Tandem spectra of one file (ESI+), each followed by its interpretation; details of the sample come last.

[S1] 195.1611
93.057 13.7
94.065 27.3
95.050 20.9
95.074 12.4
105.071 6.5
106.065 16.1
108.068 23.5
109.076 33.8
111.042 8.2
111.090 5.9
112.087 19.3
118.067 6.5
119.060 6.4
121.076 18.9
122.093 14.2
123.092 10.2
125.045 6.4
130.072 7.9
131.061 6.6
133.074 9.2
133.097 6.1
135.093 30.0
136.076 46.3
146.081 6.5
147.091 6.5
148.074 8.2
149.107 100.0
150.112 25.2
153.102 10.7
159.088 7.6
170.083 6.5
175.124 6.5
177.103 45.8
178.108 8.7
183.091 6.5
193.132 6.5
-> Fragments with one fitting formula: 123.092 C7H11N2+, 121.076 C7H9N2+, 109.076 C6H9N2+, 106.065 C7H8N+, 94.065 C6H8N+. tR 231 s.

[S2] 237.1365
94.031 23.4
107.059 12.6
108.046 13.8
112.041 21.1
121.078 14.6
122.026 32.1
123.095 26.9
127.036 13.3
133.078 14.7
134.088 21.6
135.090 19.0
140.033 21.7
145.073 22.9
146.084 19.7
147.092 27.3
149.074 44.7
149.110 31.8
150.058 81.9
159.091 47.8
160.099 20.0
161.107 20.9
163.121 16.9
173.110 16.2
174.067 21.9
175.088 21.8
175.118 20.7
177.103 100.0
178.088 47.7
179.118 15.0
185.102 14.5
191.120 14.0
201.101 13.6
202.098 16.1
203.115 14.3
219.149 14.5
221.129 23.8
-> Ion formula probably C11H17N4O2+. The call may need more than this one scan. tR 250 s.

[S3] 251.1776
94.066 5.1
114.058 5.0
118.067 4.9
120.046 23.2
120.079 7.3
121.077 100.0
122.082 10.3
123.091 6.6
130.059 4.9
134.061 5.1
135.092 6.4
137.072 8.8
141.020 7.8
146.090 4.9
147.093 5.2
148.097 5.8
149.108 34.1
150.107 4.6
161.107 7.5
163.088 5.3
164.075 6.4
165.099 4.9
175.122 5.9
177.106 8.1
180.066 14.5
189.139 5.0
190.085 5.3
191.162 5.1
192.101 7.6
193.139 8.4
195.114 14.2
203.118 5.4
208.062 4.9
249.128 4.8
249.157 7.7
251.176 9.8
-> Tentative formulas, best first: C12H28O3P+ (40% of fragment height). Precursor loses C4H8 to 195.114. Fragments with one fitting formula: 94.066 C6H8N+. tR 251 s.

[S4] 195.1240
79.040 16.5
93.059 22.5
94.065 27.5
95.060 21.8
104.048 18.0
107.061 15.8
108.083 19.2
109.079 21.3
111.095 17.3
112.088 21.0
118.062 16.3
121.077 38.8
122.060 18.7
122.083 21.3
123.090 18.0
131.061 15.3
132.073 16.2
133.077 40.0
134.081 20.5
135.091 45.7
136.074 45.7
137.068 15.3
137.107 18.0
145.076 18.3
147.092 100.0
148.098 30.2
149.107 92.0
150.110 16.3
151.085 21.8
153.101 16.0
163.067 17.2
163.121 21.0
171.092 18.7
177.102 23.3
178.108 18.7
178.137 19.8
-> Tentative formulas, best first: C9H15N4O+ (62% of fragment height). Fragments with one fitting formula: 137.107 C8H13N2+, 135.091 C8H11N2+, 95.060 C5H7N2+, 94.065 C6H8N+. tR 233 s.

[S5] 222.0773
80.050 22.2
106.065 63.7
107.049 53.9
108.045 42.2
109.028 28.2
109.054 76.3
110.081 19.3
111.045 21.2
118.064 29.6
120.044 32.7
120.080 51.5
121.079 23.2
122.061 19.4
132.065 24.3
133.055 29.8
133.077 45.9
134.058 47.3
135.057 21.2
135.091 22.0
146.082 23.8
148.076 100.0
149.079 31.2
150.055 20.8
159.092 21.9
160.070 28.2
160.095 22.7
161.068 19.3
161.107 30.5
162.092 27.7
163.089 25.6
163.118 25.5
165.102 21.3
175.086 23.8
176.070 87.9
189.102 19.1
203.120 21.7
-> Likely formula C11H11NO4 ([M+H]+, ion C11H12NO4+). tR 234 s.

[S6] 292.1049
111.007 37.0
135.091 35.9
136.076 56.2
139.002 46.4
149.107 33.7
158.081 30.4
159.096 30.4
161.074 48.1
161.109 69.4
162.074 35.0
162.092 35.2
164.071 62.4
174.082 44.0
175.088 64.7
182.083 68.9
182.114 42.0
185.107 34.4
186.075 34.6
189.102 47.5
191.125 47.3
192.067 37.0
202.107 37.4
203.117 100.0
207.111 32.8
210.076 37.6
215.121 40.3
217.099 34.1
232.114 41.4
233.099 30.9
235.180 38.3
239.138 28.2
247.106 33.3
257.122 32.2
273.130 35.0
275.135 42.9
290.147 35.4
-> Ion formula probably C11H18NO8+. A better scan would help confirm this. Some main peaks are unassigned, so the spectrum may be mixed. tR 227 s.

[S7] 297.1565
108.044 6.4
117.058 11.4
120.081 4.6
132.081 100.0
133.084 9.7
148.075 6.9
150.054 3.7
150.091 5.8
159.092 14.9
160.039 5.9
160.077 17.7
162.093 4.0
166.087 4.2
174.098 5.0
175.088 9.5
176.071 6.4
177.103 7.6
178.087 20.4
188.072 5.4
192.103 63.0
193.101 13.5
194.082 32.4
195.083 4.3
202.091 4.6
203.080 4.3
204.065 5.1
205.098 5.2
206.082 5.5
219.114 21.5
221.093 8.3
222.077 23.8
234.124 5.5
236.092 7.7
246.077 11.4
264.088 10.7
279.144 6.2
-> Tentative formulas, best first: C13H21N4O4+ (82% of fragment height). Fragments with one fitting formula: 132.081 C9H10N+. tR 231 s.

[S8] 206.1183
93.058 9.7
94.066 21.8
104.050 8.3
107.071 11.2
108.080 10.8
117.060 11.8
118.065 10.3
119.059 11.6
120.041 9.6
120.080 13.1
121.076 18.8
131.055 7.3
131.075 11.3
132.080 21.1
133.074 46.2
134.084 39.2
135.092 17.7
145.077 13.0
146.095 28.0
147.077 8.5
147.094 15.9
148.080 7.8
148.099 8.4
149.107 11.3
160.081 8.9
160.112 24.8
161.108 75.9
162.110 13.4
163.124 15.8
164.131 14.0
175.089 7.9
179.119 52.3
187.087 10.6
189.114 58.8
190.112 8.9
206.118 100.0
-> Likely formula C12H15NO2 ([M+H]+, ion C12H16NO2+). Some main peaks are unassigned, so the spectrum may be mixed. tR 228 s.

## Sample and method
Organism or sample type: Solanum tuberosum
Acquired on: maXis Impact
Preparation in this study: Potato samples processed by six cooking methods, extracted, 5 ul injected on C18 reversed-phase UHPLC, Bruker maXis Impact, positive-mode LC-MS/MS.
This injection: method: C18 reversed-phase, positive polarity, maXis Impact; treatment: Chips; flesh color: Purple; strain: All Blue; material: potato tuber
Title: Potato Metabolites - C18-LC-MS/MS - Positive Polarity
Keywords: Potato metabolites
